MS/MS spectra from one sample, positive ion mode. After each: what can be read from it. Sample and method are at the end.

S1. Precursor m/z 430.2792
{"ms2": [[258.1696, 100, "C14H20N5+"], [430.2794, 41, "C23H36N5O3+ precursor"], [184.1325, 25, "C10H18NO2+"], [186.1485, 13, "C10H20NO2+"], [240.1590, 13, "C13H22NO3+"], [166.1229, 11, "C10H16NO+"], [259.1730, 11], [210.1486, 9, "C12H20NO2+"], [168.1376, 8, "C10H18NO+"], [172.1322, 8, "C9H18NO2+"], [154.1235, 7], [155.1073, 6, "C9H15O2+"], [86.0612, 3], [222.1480, 3]]}
Annotation: Tentative composition C23H36N5O3+. This scan alone may not settle the call. (p = 0.73). RT = 4.9 min

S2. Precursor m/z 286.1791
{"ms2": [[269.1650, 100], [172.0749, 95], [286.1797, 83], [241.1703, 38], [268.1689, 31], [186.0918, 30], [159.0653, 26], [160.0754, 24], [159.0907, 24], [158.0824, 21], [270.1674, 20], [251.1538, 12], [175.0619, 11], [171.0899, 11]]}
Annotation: Tentative composition C18H24NO2+. RT = 4.7 min

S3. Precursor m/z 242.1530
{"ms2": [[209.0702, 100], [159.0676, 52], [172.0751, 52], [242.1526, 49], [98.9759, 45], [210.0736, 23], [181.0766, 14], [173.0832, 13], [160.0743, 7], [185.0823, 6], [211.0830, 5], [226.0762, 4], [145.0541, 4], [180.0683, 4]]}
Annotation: Ion formula C16H20NO+; adduct and structure open. Some main peaks are unassigned, so the spectrum may be mixed. RT = 4.8 min

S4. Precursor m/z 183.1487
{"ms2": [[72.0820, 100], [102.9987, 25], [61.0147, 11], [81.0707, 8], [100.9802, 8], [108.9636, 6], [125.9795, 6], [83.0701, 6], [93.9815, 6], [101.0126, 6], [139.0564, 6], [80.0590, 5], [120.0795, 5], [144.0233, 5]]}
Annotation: Ion formula C10H19N2O+; adduct and structure open. This scan alone may not settle the call. RT = 3.5 min

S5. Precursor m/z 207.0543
{"ms2": [[179.0591, 100, "C12H7N2+ (loss of CO)"], [153.0442, 14], [180.0637, 12], [152.0492, 12, "C11H6N+ (loss of C2HNO)"], [207.0548, 11, "C13H7N2O+ precursor"], [128.0479, 3], [125.0382, 3], [163.0127, 3], [104.9997, 3], [176.0495, 2], [149.0580, 2], [131.0439, 2], [154.9467, 2], [157.0641, 2]]}
Annotation: Ion formula C13H7N2O+; adduct and structure open. This scan alone may not settle the call. (p = 0.97). RT = 4.4 min.
Ranked candidates for C13H8N2O2 [M+H-H2O]+: phenazine-1-carboxylic acid, O=C(O)c1cccc2nc3ccccc3nc12 0.30; none of these 0.70

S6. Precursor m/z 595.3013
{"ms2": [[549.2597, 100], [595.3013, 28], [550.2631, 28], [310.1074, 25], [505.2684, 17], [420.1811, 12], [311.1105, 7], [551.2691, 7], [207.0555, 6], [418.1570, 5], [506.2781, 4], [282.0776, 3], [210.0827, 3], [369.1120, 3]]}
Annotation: Losses from the precursor: C2H6O to 549.2597. Formula candidates: C28H48N2NaO8S+, score 0.11. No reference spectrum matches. RT = 4.4 min

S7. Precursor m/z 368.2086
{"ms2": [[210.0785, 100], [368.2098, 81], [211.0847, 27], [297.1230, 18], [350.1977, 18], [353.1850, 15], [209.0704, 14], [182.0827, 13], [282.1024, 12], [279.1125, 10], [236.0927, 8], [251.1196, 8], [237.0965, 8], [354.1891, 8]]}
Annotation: Losses from the precursor: H2O to 350.1977. Formula candidates: C19H31ClN3O2+, score 0.26. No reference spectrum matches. RT = 3.9 min

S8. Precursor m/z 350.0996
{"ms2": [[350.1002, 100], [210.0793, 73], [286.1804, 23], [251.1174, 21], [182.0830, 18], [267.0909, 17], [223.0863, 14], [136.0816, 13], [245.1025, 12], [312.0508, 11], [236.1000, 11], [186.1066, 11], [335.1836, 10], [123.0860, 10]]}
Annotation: Tentative composition C18H17NNaO5+. This scan alone may not settle the call. RT = 4.6 min

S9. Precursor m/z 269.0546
{"ms2": [[179.0605, 100, "C12H7N2+ (loss of C2H2O4)"], [251.0447, 69], [180.0637, 12], [223.0516, 9], [252.0507, 8], [182.0838, 8], [208.0569, 5], [152.0523, 5], [194.0481, 5], [149.0753, 4], [136.0630, 4], [207.0557, 4], [211.0442, 4], [143.0518, 4]]}
Annotation: Tentatively Phenazine-1,6-dicarboxylic acid, O=C(O)c1cccc2nc3c(C(=O)O)cccc3nc12 or a related isomer (C14H8N2O4, [M+H]+). This scan alone may not settle the call. (p = 0.58). RT = 3.6 min.
Ranked candidates for C14H8N2O4 [M+H]+: Phenazine-1,6-dicarboxylic acid, O=C(O)c1cccc2nc3c(C(=O)O)cccc3nc12 0.20; phenazine-1,4-dicarboxylic acid, O=C(O)c1ccc(C(=O)O)c2nc3ccccc3nc12 0.05; phenazine-1,8-dicarboxylic acid, O=C(O)c1ccc2nc3cccc(C(=O)O)c3nc2c1 0.04; phenazine-1,9-dicarboxylic acid, O=C(O)c1cccc2nc3cccc(C(=O)O)c3nc12 0.04; none of these 0.67

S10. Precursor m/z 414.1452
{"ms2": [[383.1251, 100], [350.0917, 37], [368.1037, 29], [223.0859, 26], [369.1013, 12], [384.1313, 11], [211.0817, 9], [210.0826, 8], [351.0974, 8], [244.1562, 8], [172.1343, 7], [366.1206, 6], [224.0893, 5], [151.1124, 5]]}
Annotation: Losses from the precursor: C2H6O to 368.1037. Formula candidates: C21H21FN3O5+, score 0.18. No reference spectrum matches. RT = 4.2 min

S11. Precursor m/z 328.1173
{"ms2": [[282.0756, 100, "C16H12NO4+ (loss of C2H6O)"], [283.0792, 17], [284.0911, 11, "C16H14NO4+ (loss of C2H4O)"], [300.0867, 8, "C16H14NO5+ (loss of C2H4)"], [198.0895, 4], [301.0937, 4], [210.0803, 2], [326.1259, 2], [192.0324, 1], [226.0863, 1], [190.0290, 1], [285.0993, 1], [254.0829, 1]]}
Annotation: Ion C18H18NO5+, likely [M+H]+ of C18H17NO5; structure open. (p = 0.73). RT = 4.6 min

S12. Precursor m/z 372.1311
{"ms2": [[211.0853, 100, "C13H11N2O+"], [372.1326, 39, "C20H17F3N3O+ precursor"], [210.0788, 38, "C13H10N2O+•"], [212.0881, 17], [182.0832, 10], [145.0814, 7, "C8H11F2+"], [197.0684, 5], [209.0702, 5, "C13H9N2O+"], [132.0814, 4], [120.0484, 4], [184.1719, 4], [290.9512, 3], [198.0707, 3], [370.2105, 3]]}
Annotation: [M+H]+ of C20H16F3N3O; best candidate, uncertain: O=C(Nc1cccc(C(F)(F)F)c1)c1ccccc1NCc1ccncc1. This scan alone may not settle the call. (p = 0.62). RT = 4.1 min.
Ranked candidates for C20H16F3N3O [M+H]+: O=C(Nc1cccc(C(F)(F)F)c1)c1ccccc1NCc1ccncc1 0.62; none of these 0.38

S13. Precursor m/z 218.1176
{"ms2": [[159.0684, 100, "C10H9NO+•"], [158.0597, 48, "C10H8NO+ (loss of C3H8O)"], [98.9753, 46], [218.1177, 41, "C13H16NO2+ precursor"], [160.0674, 17], [130.0649, 13, "C9H8N+ (loss of C4H8O2)"], [175.0648, 10], [186.0924, 9], [200.1070, 9, "C13H14NO+ (loss of H2O)"], [132.9551, 7], [176.0711, 7, "C10H10NO2+ (loss of C3H6)"], [162.0561, 7], [97.9914, 6], [158.0168, 5]]}
Annotation: Ion C13H16NO2+, likely [M+H]+ of C13H15NO2; structure open. Likely class: Quinolines and derivatives. This scan alone may not settle the call. (p = 0.91). RT = 3.9 min.
Ranked candidates for C13H15NO2 [M+H]+: 2-butyl-1-hydroxyquinolin-4-one, CCCCc1cc(=O)c2ccccc2n1O 0.13; CC(C)Cc1cc(=O)c2ccccc2n1O (in silico) 0.05; none of these 0.82

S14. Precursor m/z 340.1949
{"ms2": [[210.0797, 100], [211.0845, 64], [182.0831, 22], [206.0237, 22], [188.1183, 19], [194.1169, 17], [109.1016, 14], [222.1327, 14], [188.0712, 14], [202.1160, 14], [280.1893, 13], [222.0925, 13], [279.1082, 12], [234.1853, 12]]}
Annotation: Small ions: 109.1016 C8H13+. No formula scored well. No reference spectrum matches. RT = 4.6 min

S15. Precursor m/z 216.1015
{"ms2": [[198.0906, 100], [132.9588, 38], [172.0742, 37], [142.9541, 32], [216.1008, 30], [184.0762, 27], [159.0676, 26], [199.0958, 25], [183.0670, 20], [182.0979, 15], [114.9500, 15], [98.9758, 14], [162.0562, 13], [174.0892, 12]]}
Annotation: Ion C13H14NO2+, likely [M+H]+ of C13H13NO2; structure open. RT = 3.6 min

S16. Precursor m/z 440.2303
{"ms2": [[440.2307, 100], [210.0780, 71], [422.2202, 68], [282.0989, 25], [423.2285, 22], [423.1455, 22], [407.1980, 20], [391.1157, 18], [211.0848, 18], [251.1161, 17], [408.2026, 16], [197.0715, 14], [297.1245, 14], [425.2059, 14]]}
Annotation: Losses from the precursor: H2O to 422.2202. No formula scored well. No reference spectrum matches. RT = 3.7 min

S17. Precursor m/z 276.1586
{"ms2": [[258.1483, 100, "C16H20NO2+ (loss of H2O)"], [175.0629, 21, "C10H9NO2+•"], [159.0688, 19], [172.0750, 18, "C11H10NO+"], [259.1503, 15], [184.0764, 13], [200.0716, 11], [198.0913, 11, "C13H12NO+ (loss of C3H10O2)"], [168.0703, 10], [158.0637, 9], [146.0600, 9, "C9H8NO+"], [162.0535, 8], [173.0823, 8], [176.0713, 8]]}
Annotation: Ion formula C16H22NO3+; adduct and structure open. This scan alone may not settle the call. (p = 0.96). RT = 3.8 min

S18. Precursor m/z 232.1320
{"ms2": [[159.0670, 100, "C10H9NO+•"], [232.1320, 76, "C14H18NO2+ precursor"], [186.0903, 32, "C12H12NO+ (loss of C2H6O)"], [162.0544, 22, "C9H8NO2+ (loss of C5H10)"], [172.0748, 20, "C11H10NO+ (loss of C3H8O)"], [144.0445, 12, "C9H6NO+ (loss of C5H12O)"], [158.0593, 10, "C10H8NO+ (loss of C4H10O)"], [160.0706, 10], [175.0621, 7], [173.0818, 5], [187.0939, 4], [130.0655, 3], [116.0493, 2], [120.0444, 2]]}
Annotation: [M+H]+ of C14H17NO2; best candidate, uncertain: 1-hydroxy-2-pentylquinolin-4-one, CCCCCc1cc(=O)c2ccccc2n1O. Likely class: Quinolines and derivatives. (p = 0.59). RT = 4.4 min.
Ranked candidates for C14H17NO2 [M+H]+: 1-hydroxy-2-pentylquinolin-4-one, CCCCCc1cc(=O)c2ccccc2n1O 0.59; none of these 0.41

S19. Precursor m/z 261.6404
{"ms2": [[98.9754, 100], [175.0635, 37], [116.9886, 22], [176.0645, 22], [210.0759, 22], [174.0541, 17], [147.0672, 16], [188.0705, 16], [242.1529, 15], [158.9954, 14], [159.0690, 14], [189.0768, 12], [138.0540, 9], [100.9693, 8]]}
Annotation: Reads as inorganic or metal-containing ion. This scan alone may not settle the call. (p = 0.78). RT = 4.7 min

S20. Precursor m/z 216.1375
{"ms2": [[159.0676, 100, "C10H9NO+•"], [216.1372, 91, "C14H18NO+ precursor"], [160.0720, 12], [172.0760, 10, "C11H10NO+ (loss of C3H8)"], [130.0648, 3], [158.0602, 3], [173.0815, 2], [146.0609, 1], [142.9525, 1]]}
Annotation: [M+H]+ of C14H17NO; best candidate, uncertain: Pseudane V, CCCCCc1cc(=O)c2ccccc2[nH]1. Likely class: Quinolines and derivatives. (p = 0.55). RT = 4.3 min.
Ranked candidates for C14H17NO [M+H]+: Pseudane V, CCCCCc1cc(=O)c2ccccc2[nH]1 0.55; 2-isopentylquinoline-4-one, CC(C)CCc1cc(=O)c2ccccc2[nH]1 0.10; none of these 0.35

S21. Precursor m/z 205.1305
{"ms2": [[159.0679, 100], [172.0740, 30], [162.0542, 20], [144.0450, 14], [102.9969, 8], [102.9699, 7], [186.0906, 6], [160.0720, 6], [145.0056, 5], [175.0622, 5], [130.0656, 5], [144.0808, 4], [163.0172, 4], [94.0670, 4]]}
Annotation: Ion formula C10H18N2NaO+; adduct and structure open. Another ion of the same compound would help confirm this. Some main peaks are unassigned, so the spectrum may be mixed. RT = 3.5 min

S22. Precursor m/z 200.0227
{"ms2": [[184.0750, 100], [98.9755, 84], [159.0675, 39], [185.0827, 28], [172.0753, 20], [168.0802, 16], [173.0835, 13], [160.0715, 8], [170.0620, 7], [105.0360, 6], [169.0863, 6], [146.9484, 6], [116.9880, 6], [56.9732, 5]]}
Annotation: Probably not a sample metabolite as such: calcium adduct ion, CaC6H10NO4+. (p = 0.62). RT = 3.6 min

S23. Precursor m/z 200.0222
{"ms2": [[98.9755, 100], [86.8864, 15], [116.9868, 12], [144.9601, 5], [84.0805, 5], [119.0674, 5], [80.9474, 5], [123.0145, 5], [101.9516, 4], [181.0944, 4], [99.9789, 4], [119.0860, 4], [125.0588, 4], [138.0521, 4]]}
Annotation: Reads as inorganic or metal-containing ion. (p = 0.80). RT = 5.0 min

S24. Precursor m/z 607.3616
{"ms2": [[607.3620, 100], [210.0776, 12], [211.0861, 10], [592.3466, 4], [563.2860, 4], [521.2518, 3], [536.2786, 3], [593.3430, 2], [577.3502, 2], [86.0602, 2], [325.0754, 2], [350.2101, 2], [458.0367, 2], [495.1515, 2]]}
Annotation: Losses from the precursor: CH2O to 577.3502. Small ions: 86.0602 C4H8NO+. No formula scored well. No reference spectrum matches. RT = 5.0 min

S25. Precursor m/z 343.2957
{"ms2": [[240.2319, 100, "C15H30NO+"], [241.2354, 14], [298.1081, 12], [183.1755, 7], [242.2397, 3], [200.0720, 2], [149.1062, 2], [288.1151, 2], [85.1045, 2], [223.0901, 2], [211.0881, 2], [212.0709, 2], [198.0927, 2], [268.0944, 2]]}
Annotation: Ion formula C19H39N2O3+; adduct and structure open. This scan alone may not settle the call. (p = 0.97). RT = 5.2 min

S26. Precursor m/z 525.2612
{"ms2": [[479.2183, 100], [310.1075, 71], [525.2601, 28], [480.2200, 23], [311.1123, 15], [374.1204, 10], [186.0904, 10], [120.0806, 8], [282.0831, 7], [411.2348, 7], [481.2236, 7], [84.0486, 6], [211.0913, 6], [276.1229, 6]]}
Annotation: Losses from the precursor: C2H6O to 479.2183. Small ions: 120.0806 C8H10N+. Formula candidates: C26H41N2O7S+, score 0.12. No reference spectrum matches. RT = 3.4 min

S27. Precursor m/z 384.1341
{"ms2": [[223.0860, 100, "C14H11N2O+"], [211.0858, 59, "C13H11N2O+"], [224.0895, 15], [366.1245, 15, "C23H16N3O2+ (loss of H2O)"], [384.1346, 14, "C23H18N3O3+ precursor"], [212.0905, 7], [367.1270, 4], [174.0550, 2], [183.0909, 2], [351.1012, 1], [221.0712, 1], [369.1089, 1], [225.0931, 1], [196.0641, 1]]}
Annotation: Tentative composition C23H18N3O3+. This scan alone may not settle the call. (p = 0.67). RT = 3.8 min

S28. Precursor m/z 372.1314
{"ms2": [[211.0849, 100], [372.1331, 94, "C20H17F3N3O+ precursor"], [210.0781, 83, "C13H10N2O+•"], [209.0710, 17, "C13H9N2O+"], [212.0906, 16], [233.0708, 15, "C15H9N2O+"], [253.0448, 14, "C16H7F2O+"], [120.0805, 12, "C8H10N+"], [252.0861, 11, "C13H11F3N2+•"], [357.1104, 10], [183.0926, 9, "C9H12FN2O+"], [310.1090, 8], [221.0693, 7], [354.0936, 7]]}
Annotation: Tentative composition C20H17F3N3O+. (p = 0.66). RT = 3.3 min

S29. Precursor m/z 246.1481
{"ms2": [[159.0676, 100, "C10H9NO+•"], [246.1472, 89, "C15H20NO2+ precursor"], [186.0928, 27], [162.0549, 26, "C9H8NO2+ (loss of C6H12)"], [172.0754, 23, "C11H10NO+ (loss of C4H10O)"], [144.0455, 17], [158.0609, 12], [160.0707, 8], [102.9694, 7], [173.0836, 6], [175.0622, 6], [183.0686, 6], [200.1067, 5, "C13H14NO+ (loss of C2H6O)"], [228.1368, 4, "C15H18NO+ (loss of H2O)"]]}
Annotation: Tentative composition C15H20NO2+. This scan alone may not settle the call. (p = 0.89). RT = 5.0 min.
Ranked candidates for C15H19NO2 [M+H]+: 2-(4-ethoxybutyl)-1H-quinolin-4-one, CCOCCCCc1cc(=O)c2ccccc2[nH]1 0.10; 2-hexyl-1-hydroxyquinolin-4-one, CCCCCCc1cc(=O)c2ccccc2n1O 0.09; none of these 0.81

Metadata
Species: Pseudomonas aeruginosa
Instrument: impact
Preparation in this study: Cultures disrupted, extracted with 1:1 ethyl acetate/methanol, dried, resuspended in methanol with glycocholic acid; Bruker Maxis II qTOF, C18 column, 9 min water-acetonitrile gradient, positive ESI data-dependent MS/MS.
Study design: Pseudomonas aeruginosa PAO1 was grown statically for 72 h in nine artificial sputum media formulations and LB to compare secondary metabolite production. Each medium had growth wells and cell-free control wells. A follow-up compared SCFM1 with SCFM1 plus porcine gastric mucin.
Run details: strain: PAO1; porcine gastric mucin % w/v: 0.5; medium: Romling artificial sputum medium; setting: static 24-well plate, 37 C; time: 72 h
Dataset: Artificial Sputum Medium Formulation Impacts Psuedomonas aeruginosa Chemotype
